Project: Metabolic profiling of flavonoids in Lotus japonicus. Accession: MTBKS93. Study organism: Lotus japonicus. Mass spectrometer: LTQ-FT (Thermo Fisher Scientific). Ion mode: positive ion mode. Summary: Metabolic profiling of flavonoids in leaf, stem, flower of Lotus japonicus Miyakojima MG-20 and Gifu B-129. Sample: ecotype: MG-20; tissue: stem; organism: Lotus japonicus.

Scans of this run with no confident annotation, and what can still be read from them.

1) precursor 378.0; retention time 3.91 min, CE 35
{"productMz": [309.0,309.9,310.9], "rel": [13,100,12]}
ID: Ion formula probably C15H17Cl3N3O2+. What was isolated is the M+2 isotope of that ion.

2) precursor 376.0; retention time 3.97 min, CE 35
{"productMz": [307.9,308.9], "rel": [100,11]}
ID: Ion formula probably C15H17Cl3N3O2+. A better scan would help confirm this.

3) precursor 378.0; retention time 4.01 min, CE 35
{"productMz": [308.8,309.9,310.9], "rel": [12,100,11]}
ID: Ion formula probably C15H17Cl3N3O2+. What was isolated is the M+2 isotope of that ion.

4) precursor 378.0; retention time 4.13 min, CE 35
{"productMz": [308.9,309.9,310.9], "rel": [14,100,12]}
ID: Ion formula probably C15H17Cl3N3O2+. What was isolated is the M+2 isotope of that ion.

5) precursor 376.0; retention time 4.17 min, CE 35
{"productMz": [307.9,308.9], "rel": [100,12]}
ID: Ion formula probably C15H17Cl3N3O2+. A better scan would help confirm this.

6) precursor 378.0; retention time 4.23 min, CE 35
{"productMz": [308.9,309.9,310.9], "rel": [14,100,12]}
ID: Ion formula probably C15H17Cl3N3O2+. What was isolated is the M+2 isotope of that ion.

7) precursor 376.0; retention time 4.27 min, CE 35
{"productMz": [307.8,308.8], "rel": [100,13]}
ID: Ion formula probably C15H17Cl3N3O2+. A better scan would help confirm this.

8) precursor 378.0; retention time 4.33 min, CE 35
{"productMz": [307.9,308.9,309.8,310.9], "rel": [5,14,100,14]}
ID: Ion formula probably C15H17Cl3N3O2+. What was isolated is the M+2 isotope of that ion.

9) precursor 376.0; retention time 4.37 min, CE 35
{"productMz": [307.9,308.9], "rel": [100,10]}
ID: Ion formula probably C15H17Cl3N3O2+. A better scan would help confirm this.

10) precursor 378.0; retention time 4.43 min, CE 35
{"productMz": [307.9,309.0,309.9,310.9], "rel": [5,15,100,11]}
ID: Ion formula probably C15H17Cl3N3O2+. What was isolated is the M+2 isotope of that ion.

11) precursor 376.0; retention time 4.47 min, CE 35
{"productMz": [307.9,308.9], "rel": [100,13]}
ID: Ion formula probably C15H17Cl3N3O2+. A better scan would help confirm this.

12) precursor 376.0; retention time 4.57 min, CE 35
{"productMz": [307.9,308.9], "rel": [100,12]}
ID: Ion formula probably C15H17Cl3N3O2+. A better scan would help confirm this.

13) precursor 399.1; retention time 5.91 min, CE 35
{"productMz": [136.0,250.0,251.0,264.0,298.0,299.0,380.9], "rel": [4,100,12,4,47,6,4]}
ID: Ion formula C15H23N6O5S+; adduct and structure open. A better scan would help confirm this.

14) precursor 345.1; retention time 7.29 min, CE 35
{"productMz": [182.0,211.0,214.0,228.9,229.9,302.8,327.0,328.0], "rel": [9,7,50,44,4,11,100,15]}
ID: Ion formula probably C12H18NaO10+. This spectrum alone may not be enough to confirm it.

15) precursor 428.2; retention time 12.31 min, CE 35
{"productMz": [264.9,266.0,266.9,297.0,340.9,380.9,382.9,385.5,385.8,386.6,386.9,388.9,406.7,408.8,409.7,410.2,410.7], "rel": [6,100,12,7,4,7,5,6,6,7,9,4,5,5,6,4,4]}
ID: Ion formula probably C16H30NO12+. This spectrum alone may not be enough to confirm it.

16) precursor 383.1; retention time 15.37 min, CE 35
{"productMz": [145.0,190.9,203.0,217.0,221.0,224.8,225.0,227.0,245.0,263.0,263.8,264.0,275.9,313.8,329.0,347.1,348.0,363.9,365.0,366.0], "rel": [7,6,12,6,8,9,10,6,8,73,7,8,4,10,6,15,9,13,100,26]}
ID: Ion formula probably C17H23N2O8+. This spectrum alone may not be enough to confirm it.

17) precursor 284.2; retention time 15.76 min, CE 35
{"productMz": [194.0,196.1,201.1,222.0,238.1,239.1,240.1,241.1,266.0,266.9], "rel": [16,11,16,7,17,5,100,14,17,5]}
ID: Ion formula probably C13H22N3O4+. This spectrum alone may not be enough to confirm it.

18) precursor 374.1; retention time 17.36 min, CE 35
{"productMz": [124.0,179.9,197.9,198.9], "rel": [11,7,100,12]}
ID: Ion formula probably C15H20NO10+. This spectrum alone may not be enough to confirm it.

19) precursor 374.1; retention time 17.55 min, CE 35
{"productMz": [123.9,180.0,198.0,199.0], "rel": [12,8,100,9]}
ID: Ion formula probably C15H20NO10+. This spectrum alone may not be enough to confirm it.

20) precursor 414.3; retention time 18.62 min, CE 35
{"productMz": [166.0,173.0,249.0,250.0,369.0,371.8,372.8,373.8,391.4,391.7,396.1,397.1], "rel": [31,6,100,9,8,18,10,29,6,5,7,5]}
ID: Ion formula probably C22H40NO6+. This spectrum alone may not be enough to confirm it.

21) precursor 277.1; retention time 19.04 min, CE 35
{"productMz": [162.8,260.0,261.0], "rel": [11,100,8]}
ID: Ion formula C11H21N2O6+; adduct and structure open. A better scan would help confirm this.

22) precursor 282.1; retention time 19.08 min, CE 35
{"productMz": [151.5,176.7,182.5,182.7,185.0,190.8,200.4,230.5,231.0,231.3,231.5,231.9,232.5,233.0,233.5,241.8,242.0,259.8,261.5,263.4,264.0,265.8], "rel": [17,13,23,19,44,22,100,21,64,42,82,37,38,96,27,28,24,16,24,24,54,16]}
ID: Ion formula C11H17NNaO6+; adduct and structure open. This ion alone may not settle the call.
